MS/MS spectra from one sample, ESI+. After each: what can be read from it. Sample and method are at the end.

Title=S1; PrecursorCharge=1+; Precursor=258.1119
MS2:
110.0604,36 <C6H8NO+ loss of C9H8O2>
136.0885,50 <C9H12O+•>
182.0811,38 <C9H12NO3+ loss of C6H4>
186.7883,54
198.0765,46
200.0704,46 <C12H10NO2+ loss of C3H6O>
204.0649,55 <C11H10NO3+ loss of C4H6>
215.0934,93 <C13H13NO2+•>
216.0744,391
229.0737,367 <C13H11NO3+•>
230.0806,86 <C13H12NO3+ loss of C2H4>
230.1172,226 <C14H16NO2+ loss of CO>
242.0829,46
243.0889,90 <C14H13NO3+•>
258.1122,1000 <C15H16NO3+ (precursor)>
Tentative composition C15H16NO3+. Estimated probability 0.87. Eluted at 165 s.

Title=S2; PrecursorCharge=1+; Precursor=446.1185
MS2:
89.0598,48 <C4H9O2+>
136.0393,42 <C7H6NO2+>
150.0550,292 <C8H8NO2+>
152.0706,44 <C8H10NO2+>
178.0499,1000 <C9H8NO3+>
180.0655,296 <C9H10NO3+>
197.0921,74 <C9H13N2O3+>
223.0712,43 <C10H11N2O4+>
251.0661,82 <C11H11N2O5+ loss of C9H9NO4>
253.0817,49 <C11H13N2O5+ loss of C9H7NO4>
Tentative composition C20H20N3O9+. Estimated probability 0.57. Eluted at 169 s.

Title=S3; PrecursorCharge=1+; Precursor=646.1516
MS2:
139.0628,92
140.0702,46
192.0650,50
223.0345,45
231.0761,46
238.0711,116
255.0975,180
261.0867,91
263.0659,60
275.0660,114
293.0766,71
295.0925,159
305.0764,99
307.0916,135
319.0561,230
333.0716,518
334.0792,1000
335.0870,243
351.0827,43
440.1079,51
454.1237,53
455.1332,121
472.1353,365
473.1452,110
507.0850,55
Formula candidates: C28H28N3O15+, score 0.42. Eluted at 170 s.

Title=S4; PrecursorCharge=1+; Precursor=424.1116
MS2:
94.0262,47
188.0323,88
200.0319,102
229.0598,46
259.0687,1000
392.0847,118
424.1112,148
Formula candidates: C19H19N3NaO7+, score 0.50. Neutral losses: CH4O to 392.0847. Eluted at 172 s.

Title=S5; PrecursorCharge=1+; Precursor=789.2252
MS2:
119.0494,64 <C8H7O+>
121.0287,122 <C7H5O2+>
145.0284,68 <C9H5O2+>
147.0440,85 <C9H7O2+>
175.0393,297 <C10H7O3+>
177.0547,290 <C10H9O3+>
207.0654,1000 <C11H11O4+>
351.1082,68 <C17H19O8+>
Tentative composition C37H41O19+. Estimated probability 0.88. Eluted at 173 s.

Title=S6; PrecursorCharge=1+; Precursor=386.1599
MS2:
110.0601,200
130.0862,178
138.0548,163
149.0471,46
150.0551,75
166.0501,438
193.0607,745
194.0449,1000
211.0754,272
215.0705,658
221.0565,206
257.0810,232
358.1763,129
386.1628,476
By mass alone: 130.0862 C6H12NO2+, 110.0601 C6H8NO+. Eluted at 175 s.

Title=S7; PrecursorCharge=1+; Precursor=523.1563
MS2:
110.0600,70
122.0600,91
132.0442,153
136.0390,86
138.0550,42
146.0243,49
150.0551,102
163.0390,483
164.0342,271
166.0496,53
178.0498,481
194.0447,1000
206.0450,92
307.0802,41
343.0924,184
Formula candidates: C23H27N2O12+, score 0.75. If C23H27N2O12+: assigned ions: 343.0924 C17H15N2O6+, 307.0802 C15H15O7+, 206.0450 C10H8NO4+, 194.0447 C9H8NO4+, 178.0498 C9H8NO3+, 166.0496 C8H8NO3+, 164.0342 C8H6NO3+, 163.0390 C9H7O3+, 150.0551 C8H8NO2+, 138.0550 C7H8NO2+, 136.0390 C7H6NO2+, 132.0442 C8H6NO+, 122.0600 C7H8NO+, 110.0600 C6H8NO+. Neutral losses: C6H12O6 to 343.0924. Eluted at 176 s.

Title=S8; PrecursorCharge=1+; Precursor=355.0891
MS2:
163.0395,67 <C9H7O3+ loss of C7H9N2NaO3>
172.0364,89 <C8H7NNaO2+ loss of C8H9NO4>
188.0318,198 <C8H7NNaO3+ loss of C8H9NO3>
239.0428,96 <C11H8N2NaO3+ loss of C5H8O3>
260.0920,93 <C14H14NO4+ loss of C2H2NNaO2>
282.0732,811 <C14H13NNaO4+ loss of C2H3NO2>
337.0793,1000 <C16H14N2NaO5+ loss of H2O>
355.0902,517 <C16H16N2NaO6+ (precursor)>
Tentative composition C16H16N2NaO6+. Estimated probability 0.58. Eluted at 179 s.

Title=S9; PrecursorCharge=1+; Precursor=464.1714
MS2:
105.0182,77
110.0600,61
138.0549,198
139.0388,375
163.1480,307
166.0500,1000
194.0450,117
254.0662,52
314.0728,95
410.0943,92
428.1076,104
Formula candidates: C26H26NO7+, score 0.36; C21H31NNaO7S+, score 0.12. By mass alone: 163.1480 C12H19+, 139.0388 C7H7O3+, 138.0549 C7H8NO2+, 110.0600 C6H8NO+, 105.0182 C3H5O4+. Eluted at 187 s.

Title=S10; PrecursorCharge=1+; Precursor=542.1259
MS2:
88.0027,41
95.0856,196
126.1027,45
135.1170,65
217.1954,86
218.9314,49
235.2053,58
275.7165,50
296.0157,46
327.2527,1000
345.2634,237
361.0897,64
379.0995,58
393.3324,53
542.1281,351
Tentative composition C24H25NNaO12+. This ion alone may not settle the call. Much of the strong signal is not assigned to this ion. Eluted at 194 s.

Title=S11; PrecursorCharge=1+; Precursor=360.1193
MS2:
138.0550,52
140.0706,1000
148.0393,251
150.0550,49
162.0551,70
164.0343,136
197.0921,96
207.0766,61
Formula candidates: C17H18N3O6+, score 0.74. Top candidate: [M+H]+ of C17H17N3O6. If C17H18N3O6+: peaks explained: 207.0766 C10H11N2O3+, 197.0921 C9H13N2O3+, 164.0343 C8H6NO3+, 162.0551 C9H8NO2+, 150.0550 C8H8NO2+, 148.0393 C8H6NO2+, 140.0706 C7H10NO2+, 138.0550 C7H8NO2+. Eluted at 196 s.

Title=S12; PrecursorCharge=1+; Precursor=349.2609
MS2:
84.0809,232 <C5H10N+>
98.0963,258 <C6H12N+>
100.0758,309 <C5H10NO+>
112.1122,430 <C7H14N+>
129.1385,583 <C7H17N2+>
147.0434,117 <C9H7O2+>
155.1181,274 <C8H15N2O+ loss of C11H18N2O>
169.1338,220 <C9H17N2O+ loss of C10H16N2O>
171.1493,160 <C9H19N2O+ loss of C10H14N2O>
204.1023,388 <C12H14NO2+ loss of C7H19N3>
214.1912,64 <C11H24N3O+ loss of C8H9NO>
275.1749,284 <C16H23N2O2+ loss of C3H10N2>
349.2601,1000 <C19H33N4O2+ (precursor)>
Tentative composition C19H33N4O2+. Estimated probability 0.61. Eluted at 196 s.
Chance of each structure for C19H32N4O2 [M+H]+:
8-(4-hydroxyphenyl)-1,5,9,13-tetrazacycloheptadecan-6-one, OC1=NCCCNCCCCNCCCNC(c2ccc(O)cc2)C1 (in silico): 9%
8-(3-hydroxyphenyl)-1,5,9,13-tetrazacycloheptadecan-6-one, O=C1CC(c2cccc(O)c2)NCCCNCCCCNCCCN1: 4%
NCCCNCCCCNCCCNC(=O)C=Cc1ccc(O)cc1 (in silico): 3%
none of these: 84%

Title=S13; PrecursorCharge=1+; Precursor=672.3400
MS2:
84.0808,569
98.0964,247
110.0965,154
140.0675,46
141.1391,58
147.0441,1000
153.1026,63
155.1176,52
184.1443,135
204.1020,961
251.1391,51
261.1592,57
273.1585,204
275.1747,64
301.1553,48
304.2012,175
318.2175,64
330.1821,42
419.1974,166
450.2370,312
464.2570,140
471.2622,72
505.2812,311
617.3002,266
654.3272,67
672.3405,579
Formula candidates: C37H46N5O7+, score 0.11. By mass alone: 153.1026 C8H13N2O+, 141.1391 C8H17N2+, 110.0965 C7H12N+, 98.0964 C6H12N+, 84.0808 C5H10N+. Eluted at 200 s.

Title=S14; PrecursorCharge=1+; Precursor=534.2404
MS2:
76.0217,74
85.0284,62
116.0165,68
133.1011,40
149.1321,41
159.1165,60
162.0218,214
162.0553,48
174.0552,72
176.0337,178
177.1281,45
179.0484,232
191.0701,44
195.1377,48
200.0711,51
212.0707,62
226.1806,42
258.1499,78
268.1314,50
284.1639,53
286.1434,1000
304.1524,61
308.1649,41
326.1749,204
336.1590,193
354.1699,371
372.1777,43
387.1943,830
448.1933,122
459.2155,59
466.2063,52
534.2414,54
By mass alone: 159.1165 C12H15+, 85.0284 C4H5O2+. Eluted at 201 s.

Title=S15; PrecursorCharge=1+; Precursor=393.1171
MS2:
210.0639,206 <C10H9N3NaO+ loss of C8H9NO4>
228.0744,1000 <C10H11N3NaO2+ loss of C8H7NO3>
393.1155,228 <C18H18N4NaO5+ (precursor)>
Tentative composition C18H18N4NaO5+. This ion alone may not settle the call. Estimated probability 0.81. Eluted at 209 s.

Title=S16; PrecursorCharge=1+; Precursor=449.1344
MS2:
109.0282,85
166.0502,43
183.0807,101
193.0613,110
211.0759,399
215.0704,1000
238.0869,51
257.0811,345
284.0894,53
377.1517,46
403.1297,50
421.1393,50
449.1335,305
Formula candidates: C24H21N2O7+, score 0.83. Top candidate: [M+H]+ of C24H20N2O7. If C24H21N2O7+: fragments: 421.1393 C23H21N2O6+, 403.1297 C23H19N2O5+, 257.0811 C15H13O4+, 238.0869 C15H12NO2+, 215.0704 C13H11O3+, 211.0759 C14H11O2+, 193.0613 C9H9N2O3+, 183.0807 C13H11O+, 166.0502 C8H8NO3+, 109.0282 C6H5O2+. Eluted at 218 s.

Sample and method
Organism: Zea mays, Bacillus subtilis
MS platform: Q-Exactive
Preparation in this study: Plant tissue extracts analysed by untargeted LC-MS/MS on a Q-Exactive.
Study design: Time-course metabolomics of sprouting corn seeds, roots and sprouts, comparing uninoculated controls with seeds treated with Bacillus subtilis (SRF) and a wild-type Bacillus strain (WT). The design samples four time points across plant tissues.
Material: sprout
Time: time point T3
Project: Corn Time Laps II
